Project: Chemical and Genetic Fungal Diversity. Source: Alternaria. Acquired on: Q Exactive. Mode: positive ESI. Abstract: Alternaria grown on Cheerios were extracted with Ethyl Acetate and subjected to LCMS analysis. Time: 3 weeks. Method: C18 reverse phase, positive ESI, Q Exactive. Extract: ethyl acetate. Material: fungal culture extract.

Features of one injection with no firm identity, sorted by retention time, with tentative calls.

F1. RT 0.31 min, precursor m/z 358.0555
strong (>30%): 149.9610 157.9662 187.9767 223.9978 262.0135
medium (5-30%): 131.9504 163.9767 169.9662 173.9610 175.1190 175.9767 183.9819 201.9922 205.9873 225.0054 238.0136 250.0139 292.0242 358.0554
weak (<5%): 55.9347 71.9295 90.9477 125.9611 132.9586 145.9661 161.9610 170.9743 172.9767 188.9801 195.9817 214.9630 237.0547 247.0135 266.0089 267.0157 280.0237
Likely inorganic or metal-containing ion.

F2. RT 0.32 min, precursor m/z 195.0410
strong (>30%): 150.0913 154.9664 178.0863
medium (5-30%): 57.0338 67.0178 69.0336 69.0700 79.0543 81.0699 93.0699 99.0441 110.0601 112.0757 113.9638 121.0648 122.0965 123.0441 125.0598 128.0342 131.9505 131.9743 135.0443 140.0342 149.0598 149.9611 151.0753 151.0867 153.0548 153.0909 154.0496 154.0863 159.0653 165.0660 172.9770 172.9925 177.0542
Fragments with one fitting formula: 140.0342 C6H6NO3+, 128.0342 C5H6NO3+, 123.0441 C7H7O2+, 99.0441 C5H7O2+, 81.0699 C6H9+, 69.0700 C5H9+, 69.0336 C4H5O+, 57.0338 C3H5O+.

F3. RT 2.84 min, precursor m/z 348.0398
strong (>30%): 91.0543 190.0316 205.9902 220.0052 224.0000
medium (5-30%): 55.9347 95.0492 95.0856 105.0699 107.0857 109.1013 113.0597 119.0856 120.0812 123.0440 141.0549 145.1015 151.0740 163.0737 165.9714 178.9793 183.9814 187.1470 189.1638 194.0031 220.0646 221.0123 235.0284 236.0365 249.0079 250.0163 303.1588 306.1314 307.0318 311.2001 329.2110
Fragments with one fitting formula: 145.1015 C11H13+, 141.0549 C7H9O3+, 120.0812 C8H10N+, 113.0597 C6H9O2+, 109.1013 C8H13+, 105.0699 C8H9+, 95.0492 C6H7O+, 91.0543 C7H7+. Possible markers: 120.0812 (phenylalanine immonium), 91.0543 (benzyl or tropylium).

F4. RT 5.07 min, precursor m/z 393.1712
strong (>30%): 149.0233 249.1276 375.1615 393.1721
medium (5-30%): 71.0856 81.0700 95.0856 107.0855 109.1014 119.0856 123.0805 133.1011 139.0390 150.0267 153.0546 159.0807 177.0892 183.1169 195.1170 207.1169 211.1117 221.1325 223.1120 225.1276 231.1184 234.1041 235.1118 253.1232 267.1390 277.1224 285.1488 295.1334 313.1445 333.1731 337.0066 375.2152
Mass differences fit H2O to 375.1615, C6H10O5 to 231.1184. Fragments with one fitting formula: 153.0546 C8H9O3+, 139.0390 C7H7O3+, 123.0805 C8H11O+, 119.0856 C9H11+, 109.1014 C8H13+, 107.0855 C8H11+, 95.0856 C7H11+, 81.0700 C6H9+. Tentative formulas, best first: C21H26FO6+ (score 0.31, explains 86%); C19H30NaO5S+ (score 0.21, explains 90%).

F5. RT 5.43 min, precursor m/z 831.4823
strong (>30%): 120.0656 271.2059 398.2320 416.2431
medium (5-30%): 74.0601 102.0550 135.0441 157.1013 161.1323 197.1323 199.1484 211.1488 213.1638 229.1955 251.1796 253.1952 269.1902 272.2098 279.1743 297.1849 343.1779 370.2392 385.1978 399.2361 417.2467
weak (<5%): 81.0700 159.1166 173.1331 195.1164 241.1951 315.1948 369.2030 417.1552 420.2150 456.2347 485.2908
Possibly a dimer of the ion at 416.2431. Fragments with one fitting formula: 161.1323 C12H17+, 157.1013 C12H13+, 120.0656 C4H10NO3+, 102.0550 C4H8NO2+, 74.0601 C3H8NO+.

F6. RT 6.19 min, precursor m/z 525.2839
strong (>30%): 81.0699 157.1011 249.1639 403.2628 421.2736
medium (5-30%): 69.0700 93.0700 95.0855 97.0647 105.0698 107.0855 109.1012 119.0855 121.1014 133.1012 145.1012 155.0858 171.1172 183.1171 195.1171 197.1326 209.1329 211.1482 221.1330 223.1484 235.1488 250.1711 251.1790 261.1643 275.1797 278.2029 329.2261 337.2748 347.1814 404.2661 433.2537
Fragments with one fitting formula: 157.1011 C12H13+, 155.0858 C12H11+, 119.0855 C9H11+, 109.1012 C8H13+, 107.0855 C8H11+, 97.0647 C6H9O+, 81.0699 C6H9+, 69.0700 C5H9+. Tentative formulas, best first: C31H41O7+ (score 0.77, explains 91%); C23H45N2O9S+ (score 0.12, explains 96%).

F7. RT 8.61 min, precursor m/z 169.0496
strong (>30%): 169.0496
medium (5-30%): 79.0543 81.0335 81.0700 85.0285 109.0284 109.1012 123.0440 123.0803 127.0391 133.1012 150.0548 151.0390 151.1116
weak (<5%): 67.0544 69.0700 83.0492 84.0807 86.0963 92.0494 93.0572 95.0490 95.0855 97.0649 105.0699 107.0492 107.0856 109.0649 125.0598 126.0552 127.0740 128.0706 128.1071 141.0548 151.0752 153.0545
Mass differences fit H2O to 151.0390, C2H2O to 127.0391, CH2O2 to 123.0440, C2H4O2 to 109.0284. Fragments with one fitting formula: 127.0391 C6H7O3+, 123.0440 C7H7O2+, 109.0284 C6H5O2+, 95.0490 C6H7O+, 85.0285 C4H5O2+, 81.0700 C6H9+, 81.0335 C5H5O+, 79.0543 C6H7+.

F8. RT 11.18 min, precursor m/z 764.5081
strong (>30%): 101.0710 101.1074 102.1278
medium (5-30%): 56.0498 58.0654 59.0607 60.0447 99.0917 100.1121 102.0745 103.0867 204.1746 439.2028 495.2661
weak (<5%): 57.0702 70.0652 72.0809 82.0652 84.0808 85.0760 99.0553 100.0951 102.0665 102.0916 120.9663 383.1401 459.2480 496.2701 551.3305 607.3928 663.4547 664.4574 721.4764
Fragments with one fitting formula: 103.0867 C4H11N2O+, 102.1278 C6H16N+, 101.1074 C5H13N2+, 101.0710 C4H9N2O+, 100.1121 C6H14N+, 99.0917 C5H11N2+, 59.0607 C2H7N2+, 58.0654 C3H8N+.

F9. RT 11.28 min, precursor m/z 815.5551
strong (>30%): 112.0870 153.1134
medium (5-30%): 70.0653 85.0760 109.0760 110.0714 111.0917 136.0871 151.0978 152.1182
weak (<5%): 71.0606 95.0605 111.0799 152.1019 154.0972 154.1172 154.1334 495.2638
Fragments with one fitting formula: 153.1134 C7H13N4+, 152.1182 C8H14N3+, 151.0978 C7H11N4+, 136.0871 C7H10N3+, 112.0870 C5H10N3+, 111.0917 C6H11N2+, 110.0714 C5H8N3+, 70.0653 C4H8N+.
